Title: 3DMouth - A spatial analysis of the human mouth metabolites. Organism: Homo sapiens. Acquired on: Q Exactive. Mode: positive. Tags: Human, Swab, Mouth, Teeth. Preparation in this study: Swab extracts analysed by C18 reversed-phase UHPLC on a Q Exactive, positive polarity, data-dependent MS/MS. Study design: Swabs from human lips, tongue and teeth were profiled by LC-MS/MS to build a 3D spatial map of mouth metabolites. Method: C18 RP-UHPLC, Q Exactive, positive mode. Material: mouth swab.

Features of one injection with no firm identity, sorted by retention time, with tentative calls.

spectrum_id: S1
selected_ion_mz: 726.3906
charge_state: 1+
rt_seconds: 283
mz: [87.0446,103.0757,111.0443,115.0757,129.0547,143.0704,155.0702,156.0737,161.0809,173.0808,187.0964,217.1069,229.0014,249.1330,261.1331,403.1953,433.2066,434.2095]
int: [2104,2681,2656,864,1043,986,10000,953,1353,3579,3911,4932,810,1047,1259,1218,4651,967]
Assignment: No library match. Formula: undetermined. Fragments with one fitting formula: 87.0446 C4H7O2+.

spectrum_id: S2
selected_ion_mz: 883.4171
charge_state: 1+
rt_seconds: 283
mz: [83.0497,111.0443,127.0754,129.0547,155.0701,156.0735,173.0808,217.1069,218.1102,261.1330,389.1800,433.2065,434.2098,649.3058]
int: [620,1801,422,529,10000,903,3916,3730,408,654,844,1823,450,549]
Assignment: Ion formula probably C40H67O21+.
Peak formulas, by exact mass: m/z 83.0497 C5H7O+; m/z 111.0443 C6H7O2+; m/z 127.0754 C7H11O2+; m/z 129.0547 C6H9O3+; m/z 217.1069 C10H17O5+; m/z 261.1330 C12H21O6+; m/z 649.3058 C30H49O15+

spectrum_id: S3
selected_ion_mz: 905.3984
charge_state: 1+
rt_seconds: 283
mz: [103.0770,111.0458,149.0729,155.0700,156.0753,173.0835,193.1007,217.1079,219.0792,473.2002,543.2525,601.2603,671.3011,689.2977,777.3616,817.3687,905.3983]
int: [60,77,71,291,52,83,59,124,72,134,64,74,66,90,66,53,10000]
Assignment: Likely formula C40H66O21 ([M+Na]+, ion C40H66NaO21+). Another ion of the same compound would help confirm this.
Peak formulas, by exact mass: m/z 103.0770 C5H11O2+; m/z 111.0458 C6H7O2+; m/z 543.2525 C28H40NaO9+; m/z 601.2603 C21H45O19+; m/z 671.3011 C25H51O20+; m/z 905.3983 C40H66NaO21+ (precursor)
